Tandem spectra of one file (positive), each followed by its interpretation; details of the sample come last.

{"spectrum_id": "F1", "selected_ion_mz": 402.2698, "precursor_charge": "1+", "peaks": [[59.050, 771, "C3H7O+"], [70.065, 21], [72.081, 40], [73.065, 20], [86.096, 42], [87.044, 125, "C4H7O2+"], [89.060, 869, "C4H9O2+"], [103.075, 999, "C5H11O2+ (*CCOCCOC)"], [104.079, 22], [116.071, 23], [117.091, 20], [129.066, 27], [132.081, 21], [133.086, 557], [147.102, 356, "C7H15O3+ (*CCOCCOCCOC)"], [177.112, 138, "C8H17O4+"], [187.086, 24], [221.139, 22], [260.139, 37], [288.134, 27], [341.216, 21], [385.243, 170, "C17H37O9+ loss of NH3"]]}
Likely COCCOCCOCCOCCOCCOCCOCCOCCO (C17H36O9, [M+NH4]+). Class: Organooxygen compounds. Estimated probability 0.75. Retention 2.8 min.
Chance of each structure for C17H36O9 [M+NH4]+: COCCOCCOCCOCCOCCOCCOCCOCCO (0.75); other (0.25)

{"spectrum_id": "F2", "selected_ion_mz": 565.2834, "precursor_charge": "1+", "peaks": [[62.060, 25], [70.065, 11], [73.065, 16], [87.044, 100, "C4H7O2+"], [89.060, 999, "C4H9O2+"], [90.063, 62], [103.039, 26], [107.070, 23], [117.091, 13], [131.070, 36], [133.086, 587], [134.089, 56], [175.096, 17], [177.112, 144, "C8H17O4+"], [178.115, 19], [221.139, 19], [271.130, 13], [283.174, 14], [447.346, 20], [503.305, 27], [504.310, 13], [565.284, 14, "C24H46NaO13+ (precursor)"]]}
C24H46NaO13+; most likely C24H46O13 as [M+Na]+. No structure assigned. This ion alone may not settle the call. Estimated probability 0.78. Retention 2.8 min.

{"spectrum_id": "F3", "selected_ion_mz": 560.3283, "precursor_charge": "1+", "peaks": [[58.066, 317], [70.065, 251], [72.081, 173], [86.096, 220], [87.044, 205, "C4H7O2+"], [89.060, 999, "C4H9O2+"], [116.071, 227], [126.055, 126], [129.055, 122, "C6H9O3+"], [133.086, 670], [167.034, 99, "C8H7O4+"], [177.113, 107, "C8H17O4+"], [203.102, 142], [231.113, 122], [251.139, 256], [271.130, 249], [274.091, 140], [279.133, 153], [290.103, 193, "C15H16NO5+"], [300.156, 237, "C15H24O6+•"], [308.149, 124, "C16H22NO5+"], [392.219, 116]]}
Tentative composition C24H50NO13+. A better scan would help confirm this. Estimated probability 0.85. Retention 2.8 min.

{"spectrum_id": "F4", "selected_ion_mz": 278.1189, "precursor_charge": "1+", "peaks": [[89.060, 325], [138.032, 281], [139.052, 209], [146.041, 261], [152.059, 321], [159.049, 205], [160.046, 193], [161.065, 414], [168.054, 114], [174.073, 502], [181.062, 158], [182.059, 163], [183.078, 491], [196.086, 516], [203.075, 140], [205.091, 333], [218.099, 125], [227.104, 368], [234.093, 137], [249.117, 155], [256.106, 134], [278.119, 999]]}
Mass differences fit C2H4O2 to 218.099. Low-mass fragments fit 89.060 C4H9O2+. Possible markers: 89.060 (polyethylene glycol unit). Retention 2.9 min.

{"spectrum_id": "F5", "selected_ion_mz": 360.2125, "precursor_charge": "1+", "peaks": [[70.065, 103, "C4H8N+"], [86.097, 464, "C5H12N+"], [87.100, 12], [88.039, 34], [116.071, 20], [120.081, 36], [132.102, 65, "C6H14NO2+"], [138.091, 32], [141.102, 82, "C7H13N2O+"], [143.118, 13], [156.102, 62, "C8H14NO2+"], [183.113, 96, "C9H15N2O2+ loss of C7H15NO4"], [184.097, 34], [201.123, 999, "C9H17N2O3+ loss of C7H13NO3"], [202.127, 44], [213.123, 47, "C10H17N2O3+ loss of C6H13NO3"], [217.134, 31], [229.118, 157, "C10H17N2O4+ loss of C6H13NO2"], [245.128, 26], [245.185, 16], [273.123, 18]]}
Tentatively Asp-Leu-Ile, CCC(C)C(NC(=O)C(CC(C)C)NC(=O)C(N)CC(=O)O)C(=O)O or a related isomer (C16H29N3O6, [M+H]+). Class: Polypeptides. Estimated probability 0.52. Retention 2.9 min.
Chance of each structure for C16H29N3O6 [M+H]+: Asp-Ile-Ile, CCC(C)C(NC(=O)C(NC(=O)C(N)CC(=O)O)C(C)CC)C(=O)O (0.11); Asp-Leu-Ile, CCC(C)C(NC(=O)C(CC(C)C)NC(=O)C(N)CC(=O)O)C(=O)O (0.08); Asp-Leu-Leu, CC(C)CC(NC(=O)C(CC(C)C)NC(=O)C(N)CC(=O)O)C(=O)O (0.07); Asp-Ile-Leu, CCC(C)C(NC(=O)C(N)CC(=O)O)C(=O)NC(CC(C)C)C(=O)O (0.07); other (0.67)

{"spectrum_id": "F6", "selected_ion_mz": 430.2648, "precursor_charge": "1+", "peaks": [[70.065, 119], [71.049, 444, "C4H7O+"], [72.081, 71], [85.029, 96, "C4H5O2+"], [86.097, 153], [87.044, 922, "C4H7O2+"], [89.060, 999, "C4H9O2+"], [103.039, 45, "C4H7O3+"], [115.075, 58, "C6H11O2+"], [116.071, 36], [126.055, 38], [131.070, 87, "C6H11O3+"], [133.086, 539], [175.097, 40], [177.112, 203, "C8H17O4+"], [183.149, 54], [185.165, 30], [200.139, 32], [283.175, 33], [325.186, 117, "C14H29O8+ loss of C4H11NO2"], [326.146, 39], [353.216, 37]]}
C18H40NO10+; most likely C18H36O10 as [M+NH4]+. No structure assigned. Estimated probability 0.90. Retention 2.9 min.
Chance of each structure for C18H36O10 [M+NH4]+: COC(=O)CCOCCOCCOCCOCCOCCOCCOCCO (0.13); O=CCOCCOCCOCCOCCOCCOCCOCCOCCO (in silico) (0.05); other (0.82)

{"spectrum_id": "F7", "selected_ion_mz": 344.2544, "precursor_charge": "1+", "peaks": [[70.065, 80, "C4H8N+"], [72.081, 337, "C4H10N+"], [84.081, 30], [85.029, 26], [86.097, 999, "C5H12N+"], [89.060, 342], [116.070, 29], [133.086, 215], [144.081, 42, "C10H10N+"], [159.066, 35], [165.091, 24], [177.112, 52], [185.092, 27], [185.165, 647, "C10H21N2O+ loss of C7H13NO3"], [186.168, 42], [199.180, 93, "C11H23N2O+ loss of C6H11NO3"], [213.160, 203, "C11H21N2O2+ loss of C6H13NO2"], [227.175, 22], [232.928, 24], [245.186, 39], [314.148, 25], [327.201, 86]]}
Tentatively Val-Leu-Ile, CCC(C)C(NC(=O)C(CC(C)C)NC(=O)C(N)C(C)C)C(=O)O or a related isomer (C17H33N3O4, [M+H]+). Class: Polypeptides. Estimated probability 0.51. Retention 2.9 min.
Chance of each structure for C17H33N3O4 [M+H]+: Val-Ile-Ile, CCC(C)C(NC(=O)C(NC(=O)C(N)C(C)C)C(C)CC)C(=O)O (0.06); Val-Ile-Leu, CCC(C)C(NC(=O)C(N)C(C)C)C(=O)NC(CC(C)C)C(=O)O (0.04); Val-Leu-Ile, CCC(C)C(NC(=O)C(CC(C)C)NC(=O)C(N)C(C)C)C(=O)O (0.03); other (0.87)

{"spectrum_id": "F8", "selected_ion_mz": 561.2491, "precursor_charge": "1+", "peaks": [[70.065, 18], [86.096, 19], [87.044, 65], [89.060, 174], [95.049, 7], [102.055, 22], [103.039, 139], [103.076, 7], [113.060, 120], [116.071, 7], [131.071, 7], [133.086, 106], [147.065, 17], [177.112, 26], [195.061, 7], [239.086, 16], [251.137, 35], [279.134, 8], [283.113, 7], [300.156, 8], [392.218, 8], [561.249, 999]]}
Tentative formulas, best first: C21H41N2O15+ (score 0.63, explains 97%). Assuming C21H41N2O15+: main product ions: 279.134 C14H19N2O4+, 177.112 C8H17O4+, 147.065 C6H11O4+, 131.071 C6H11O3+, 113.060 C6H9O2+, 103.039 C4H7O3+, 102.055 C4H8NO2+, 95.049 C6H7O+, 89.060 C4H9O2+, 87.044 C4H7O2+, 86.096 C5H12N+, 70.065 C4H8N+. Retention 2.9 min.

{"spectrum_id": "F9", "selected_ion_mz": 624.3798, "precursor_charge": "1+", "peaks": [[59.050, 36], [69.034, 27], [73.029, 54, "C3H5O2+"], [73.065, 46, "C4H9O+"], [85.028, 11], [87.044, 999, "C4H7O2+"], [88.048, 18], [89.060, 490, "C4H9O2+"], [95.049, 50, "C6H7O+"], [97.065, 16], [113.060, 226, "C6H9O2+"], [117.091, 41, "C6H13O2+"], [129.055, 18], [131.070, 114, "C6H11O3+"], [133.086, 262], [139.075, 17], [157.086, 41, "C8H13O3+"], [175.096, 37], [177.112, 63, "C8H17O4+"], [201.112, 17], [219.123, 20], [447.347, 24]]}
Tentative composition C26H58NO15+. This ion alone may not settle the call. Estimated probability 0.89. Retention 2.9 min.

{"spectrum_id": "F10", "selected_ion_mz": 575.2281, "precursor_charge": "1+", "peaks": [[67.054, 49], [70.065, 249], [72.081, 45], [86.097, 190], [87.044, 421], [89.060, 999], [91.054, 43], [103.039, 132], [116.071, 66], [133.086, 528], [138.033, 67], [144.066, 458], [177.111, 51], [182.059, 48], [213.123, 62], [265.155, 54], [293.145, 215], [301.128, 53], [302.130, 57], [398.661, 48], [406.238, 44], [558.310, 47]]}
Low-mass fragments fit 144.066 C6H10NO3+, 116.071 C5H10NO2+, 103.039 C4H7O3+, 89.060 C4H9O2+, 87.044 C4H7O2+, 86.097 C5H12N+, 70.065 C4H8N+. Possible markers: 89.060 (polyethylene glycol unit), 86.097 (leucine or isoleucine immonium), 70.065 (proline immonium). Retention 2.9 min.

{"spectrum_id": "F11", "selected_ion_mz": 446.2958, "precursor_charge": "1+", "peaks": [[59.050, 734, "C3H7O+"], [70.065, 20], [73.029, 26], [73.065, 24], [86.096, 39], [87.044, 79, "C4H7O2+"], [89.060, 929, "C4H9O2+"], [90.063, 25], [103.075, 999, "C5H11O2+ (*CCOCCOC)"], [104.079, 25], [105.070, 15], [107.070, 12], [117.091, 23], [131.070, 29], [133.086, 589], [134.089, 25], [144.080, 18], [147.102, 364, "C7H15O3+ (*CCOCCOCCOC)"], [177.112, 160, "C8H17O4+"], [191.127, 12], [221.139, 17], [429.269, 97, "C19H41O10+ loss of NH3"]]}
Likely nonaethylene glycol monomethyl ether, COCCOCCOCCOCCOCCOCCOCCOCCOCCO (C19H40O10, [M+NH4]+). Class: Organooxygen compounds. Estimated probability 0.74. Retention 2.9 min.
Chance of each structure for C19H40O10 [M+NH4]+: nonaethylene glycol monomethyl ether, COCCOCCOCCOCCOCCOCCOCCOCCOCCO (0.74); other (0.26)

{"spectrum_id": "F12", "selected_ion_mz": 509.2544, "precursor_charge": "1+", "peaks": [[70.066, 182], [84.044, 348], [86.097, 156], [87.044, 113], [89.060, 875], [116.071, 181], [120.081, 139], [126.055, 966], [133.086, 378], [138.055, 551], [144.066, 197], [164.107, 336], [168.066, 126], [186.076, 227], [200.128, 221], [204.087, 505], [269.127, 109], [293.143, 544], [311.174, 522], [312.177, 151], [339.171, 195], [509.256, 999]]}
Low-mass fragments fit 168.066 C8H10NO3+, 164.107 C10H14NO+, 144.066 C6H10NO3+, 138.055 C7H8NO2+, 126.055 C6H8NO2+, 120.081 C8H10N+, 116.071 C5H10NO2+, 89.060 C4H9O2+, 87.044 C4H7O2+, 86.097 C5H12N+, 84.044 C4H6NO+, 70.066 C4H8N+. Possible markers: 89.060 (polyethylene glycol unit), 86.097 (leucine or isoleucine immonium), 84.044 (glutamate or glutamine fragment). Retention 2.9 min.

{"spectrum_id": "F13", "selected_ion_mz": 443.2482, "precursor_charge": "1+", "peaks": [[59.050, 20], [70.065, 93], [73.029, 999, "C3H5O2+"], [73.065, 18], [86.097, 58], [87.044, 279, "C4H7O2+"], [89.060, 992, "C4H9O2+"], [103.039, 41, "C4H7O3+"], [105.070, 19], [107.070, 26], [116.071, 30], [117.055, 34], [131.071, 28], [133.086, 485], [177.112, 88, "C8H17O4+"], [187.144, 58], [205.108, 27], [215.139, 75], [228.072, 26], [229.156, 26], [257.185, 23], [293.142, 33]]}
C19H39O11+; most likely C19H38O11 as [M+H]+. No structure assigned. Estimated probability 0.75. Retention 2.9 min.
Chance of each structure for C19H38O11 [M+H]+: O=COCCOCCOCCOCCOCCOCCOCCOCCOCCO (in silico) (0.17); O=C(O)CCOCCOCCOCCOCCOCCOCCOCCOCCO (0.05); other (0.78)

{"spectrum_id": "F14", "selected_ion_mz": 592.3890, "precursor_charge": "1+", "peaks": [[73.065, 15], [87.044, 104, "C4H7O2+"], [89.060, 999, "C4H9O2+"], [90.063, 19], [103.039, 19], [107.070, 10], [117.091, 15], [131.070, 39], [133.086, 626], [134.089, 17], [175.096, 26], [177.112, 183, "C8H17O4+"], [221.139, 26], [447.347, 10], [547.331, 28], [592.392, 23, "C26H58NO13+ (precursor)"]]}
C26H58NO13+; most likely C26H54O13 as [M+NH4]+. No structure assigned. Class: Organooxygen compounds. Estimated probability 0.77. Retention 2.9 min.
Chance of each structure for C26H54O13 [M+NH4]+: CCOCCOCCOCCOCCOCCOCCOCCOCCOCCOCCOCCOCCO (0.43); OCCOCCOCCOCCOCCOCCCCOCCOCCOCCOCCOCCOCCO (0.05); other (0.52)

{"spectrum_id": "F15", "selected_ion_mz": 456.2806, "precursor_charge": "1+", "peaks": [[70.065, 98, "C4H8N+"], [86.096, 501, "C5H12N+"], [87.044, 98, "C4H7O2+"], [89.060, 999, "C4H9O2+"], [109.005, 189], [112.040, 102, "C5H6NO2+"], [116.071, 194, "C5H10NO2+"], [133.086, 322], [134.053, 77], [135.021, 308], [153.031, 169], [155.118, 81], [156.066, 68, "C7H10NO3+"], [179.047, 101], [183.113, 95], [197.057, 78], [200.139, 730], [228.134, 501], [229.155, 179], [250.084, 108, "C13H14O5+•"], [272.097, 87, "C8H18NO9+ loss of C12H24O"], [341.219, 141, "C18H31NO5+•"]]}
Tentative composition C20H42NO10+. This ion alone may not settle the call. Estimated probability 0.72. Retention 3.0 min.

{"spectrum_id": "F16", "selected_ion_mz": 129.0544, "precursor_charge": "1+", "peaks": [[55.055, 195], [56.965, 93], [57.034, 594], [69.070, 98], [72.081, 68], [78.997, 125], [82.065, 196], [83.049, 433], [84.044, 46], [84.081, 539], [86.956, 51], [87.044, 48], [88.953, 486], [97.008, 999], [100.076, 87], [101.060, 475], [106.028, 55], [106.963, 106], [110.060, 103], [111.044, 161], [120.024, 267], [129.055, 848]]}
Mass differences fit H2O to 111.044, CO to 101.060, CH2O2 to 83.049, C2H2O3 to 55.055. Low-mass fragments fit 111.044 C6H7O2+, 101.060 C5H9O2+, 83.049 C5H7O+, 69.070 C5H9+, 57.034 C3H5O+, 55.055 C4H7+. Retention 3.0 min.

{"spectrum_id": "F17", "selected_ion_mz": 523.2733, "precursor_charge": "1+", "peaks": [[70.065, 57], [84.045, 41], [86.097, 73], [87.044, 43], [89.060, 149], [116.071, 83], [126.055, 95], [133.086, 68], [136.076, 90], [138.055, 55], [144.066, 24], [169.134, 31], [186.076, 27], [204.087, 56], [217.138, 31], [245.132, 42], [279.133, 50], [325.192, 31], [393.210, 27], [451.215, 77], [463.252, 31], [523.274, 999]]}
Mass differences fit C2H4O2 to 463.252. Low-mass fragments fit 169.134 C9H17N2O+, 144.066 C6H10NO3+, 136.076 C8H10NO+, 126.055 C6H8NO2+, 116.071 C5H10NO2+, 89.060 C4H9O2+, 87.044 C4H7O2+, 86.097 C5H12N+, 84.045 C4H6NO+, 70.065 C4H8N+. Possible markers: 136.076 (tyrosine immonium), 89.060 (polyethylene glycol unit), 86.097 (leucine or isoleucine immonium). Retention 3.0 min.

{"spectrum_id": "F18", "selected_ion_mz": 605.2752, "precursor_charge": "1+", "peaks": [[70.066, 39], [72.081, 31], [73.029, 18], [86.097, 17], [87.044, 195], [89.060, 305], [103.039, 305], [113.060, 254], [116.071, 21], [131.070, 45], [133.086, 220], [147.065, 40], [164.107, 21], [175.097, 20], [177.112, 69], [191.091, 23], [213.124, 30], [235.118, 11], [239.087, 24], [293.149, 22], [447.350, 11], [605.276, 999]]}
Tentative formulas, best first: C23H45N2O16+ (score 0.47, explains 100%). Low-mass fragments fit 164.107 C10H14NO+, 131.070 C6H11O3+, 116.071 C5H10NO2+, 113.060 C6H9O2+, 103.039 C4H7O3+, 89.060 C4H9O2+, 87.044 C4H7O2+, 86.097 C5H12N+, 73.029 C3H5O2+, 72.081 C4H10N+, 70.066 C4H8N+. Possible markers: 89.060 (polyethylene glycol unit). Retention 3.0 min.

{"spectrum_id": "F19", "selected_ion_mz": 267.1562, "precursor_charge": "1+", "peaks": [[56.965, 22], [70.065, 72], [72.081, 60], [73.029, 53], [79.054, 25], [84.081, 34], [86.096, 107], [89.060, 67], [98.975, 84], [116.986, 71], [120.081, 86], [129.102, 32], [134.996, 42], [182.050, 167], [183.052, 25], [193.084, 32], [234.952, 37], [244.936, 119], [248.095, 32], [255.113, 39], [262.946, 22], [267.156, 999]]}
Low-mass fragments fit 129.102 C6H13N2O+, 120.081 C8H10N+, 89.060 C4H9O2+, 86.096 C5H12N+, 84.081 C5H10N+, 73.029 C3H5O2+, 72.081 C4H10N+, 70.065 C4H8N+. Possible markers: 120.081 (phenylalanine immonium), 89.060 (polyethylene glycol unit), 86.096 (leucine or isoleucine immonium). Retention 3.0 min.

{"spectrum_id": "F20", "selected_ion_mz": 548.3273, "precursor_charge": "1+", "peaks": [[70.065, 11], [73.029, 79, "C3H5O2+"], [73.065, 16], [87.044, 76, "C4H7O2+"], [89.060, 999, "C4H9O2+ (*CCOCCO)"], [90.063, 25], [107.070, 22], [117.055, 643, "C5H9O3+"], [117.091, 11], [118.058, 16], [131.070, 27], [133.086, 580], [134.089, 20], [161.081, 12], [175.097, 12], [177.112, 159, "C8H17O4+ (*CCOCCOCCOCCO)"], [221.138, 30], [249.134, 18], [315.155, 19], [447.348, 22], [459.280, 35], [531.300, 11]]}
Likely COC(=O)COCCOCCOCCOCCOCCOCCOCCOCCOCCOCCO (C23H46O13, [M+NH4]+). Class: Carboxylic acids and derivatives. Estimated probability 0.72. Retention 3.0 min.
Chance of each structure for C23H46O13 [M+NH4]+: COC(=O)COCCOCCOCCOCCOCCOCCOCCOCCOCCOCCO (0.72); O=C(O)CCOCCOCCOCCOCCOCCOCCOCCOCCOCCOCCO (0.04); other (0.24)

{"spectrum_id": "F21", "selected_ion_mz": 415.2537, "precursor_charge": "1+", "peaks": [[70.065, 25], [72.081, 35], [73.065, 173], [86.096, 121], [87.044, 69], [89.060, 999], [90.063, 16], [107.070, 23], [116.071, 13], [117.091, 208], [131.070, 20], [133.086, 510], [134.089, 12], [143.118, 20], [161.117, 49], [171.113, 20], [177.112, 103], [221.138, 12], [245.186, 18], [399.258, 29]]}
Low-mass fragments fit 117.091 C6H13O2+, 89.060 C4H9O2+, 87.044 C4H7O2+, 86.096 C5H12N+, 73.065 C4H9O+. Possible markers: 89.060 (polyethylene glycol unit). Retention 3.0 min.

{"spectrum_id": "F22", "selected_ion_mz": 416.2845, "precursor_charge": "1+", "peaks": [[70.065, 17], [72.081, 28], [73.029, 14], [73.065, 562, "C4H9O+ (*CCOCC)"], [86.096, 116], [87.044, 55, "C4H7O2+"], [89.060, 999, "C4H9O2+"], [90.063, 31], [107.070, 21], [117.091, 701, "C6H13O2+ (*CCOCCOCC)"], [118.094, 19], [131.070, 17], [133.086, 542], [134.089, 26], [143.118, 23], [161.117, 181, "C8H17O3+ (*CCOCCOCCOCC)"], [171.113, 19], [177.112, 140, "C8H17O4+"], [221.139, 23], [245.186, 19], [399.259, 109, "C18H39O9+ loss of NH3"], [400.263, 12]]}
Likely 3,6,9,12,15,18,21,24-octaoxahexacosan-1-ol, CCOCCOCCOCCOCCOCCOCCOCCOCCO (C18H38O9, [M+NH4]+). Estimated probability 0.74. Retention 3.1 min.
Chance of each structure for C18H38O9 [M+NH4]+: 3,6,9,12,15,18,21,24-octaoxahexacosan-1-ol, CCOCCOCCOCCOCCOCCOCCOCCOCCO (0.74); other (0.26)

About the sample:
Sample origin: Homo sapiens
Mass spectrometer: Q Exactive
Study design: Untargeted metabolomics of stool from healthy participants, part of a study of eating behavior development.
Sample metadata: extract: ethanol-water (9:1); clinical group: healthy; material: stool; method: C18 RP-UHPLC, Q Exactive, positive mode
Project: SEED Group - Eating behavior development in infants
Keywords: Metabolomics
